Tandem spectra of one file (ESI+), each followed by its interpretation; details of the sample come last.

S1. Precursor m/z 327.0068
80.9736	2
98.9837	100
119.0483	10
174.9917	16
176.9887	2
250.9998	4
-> Ion formula probably C9H19Cl3O4P+. (p = 0.80). Retention 9.4 min.
Candidates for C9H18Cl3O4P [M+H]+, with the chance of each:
  38% Tris(2-chloropropyl) phosphate, CC(Cl)COP(=O)(OCC(C)Cl)OCC(C)Cl
  17% Tris(1-chloro-2-propyl)phosphate, CC(CCl)OP(=O)(OC(C)CCl)OC(C)CCl
  6% bis(1-chloropropan-2-yl) 2-chloropropyl phosphate, CC(Cl)COP(=O)(OC(C)CCl)OC(C)CCl
  4% 1-chloropropan-2-yl bis(2-chloropropyl) phosphate, CC(Cl)COP(=O)(OCC(C)Cl)OC(C)CCl
  4% Tris(3-chloropropyl) phosphate, O=P(OCCCCl)(OCCCCl)OCCCCl
  31% other

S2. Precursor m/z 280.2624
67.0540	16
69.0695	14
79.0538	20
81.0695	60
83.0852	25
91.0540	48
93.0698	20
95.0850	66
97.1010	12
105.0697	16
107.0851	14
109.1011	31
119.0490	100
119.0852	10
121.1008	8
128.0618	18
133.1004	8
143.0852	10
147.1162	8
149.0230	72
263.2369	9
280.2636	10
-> Ion formula C18H34NO+; adduct and structure open. (p = 0.96). Retention 11.2 min.
Assigned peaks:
  280.2636 C18H34NO+ precursor
  263.2369 C18H31O+ loss of NH3
  147.1162 C11H15+
  133.1004 C10H13+
  121.1008 C9H13+
  119.0852 C9H11+
  109.1011 C8H13+
  107.0851 C8H11+
  105.0697 C8H9+
  97.1010 C7H13+
  95.0850 C7H11+
  93.0698 C7H9+
  91.0540 C7H7+
  83.0852 C6H11+
  81.0695 C6H9+
  79.0538 C6H7+
  69.0695 C5H9+
  67.0540 C5H7+

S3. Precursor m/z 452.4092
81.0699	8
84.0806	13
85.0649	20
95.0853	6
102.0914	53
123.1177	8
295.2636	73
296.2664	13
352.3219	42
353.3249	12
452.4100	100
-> Tentative formulas, best first: C28H54NO3+ (score 0.81, explains 85%). The first would be C28H53NO3 as [M+H]+. Assuming C28H54NO3+: peaks explained: 352.3219 C22H42NO2+, 295.2636 C19H35O2+, 123.1177 C9H15+, 102.0914 C5H12NO+, 95.0853 C7H11+, 85.0649 C5H9O+, 84.0806 C5H10N+, 81.0699 C6H9+. Retention 13.6 min.

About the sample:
Organism or sample type: Burkholderia cenocepacia
Mass spectrometer: impact II
Sample metadata: genotype: hmgA mutant (pyomelanin-producing); strain: K56-2; medium: M9 minimal medium; extract: ethyl acetate; method: positive mode, impact II
Data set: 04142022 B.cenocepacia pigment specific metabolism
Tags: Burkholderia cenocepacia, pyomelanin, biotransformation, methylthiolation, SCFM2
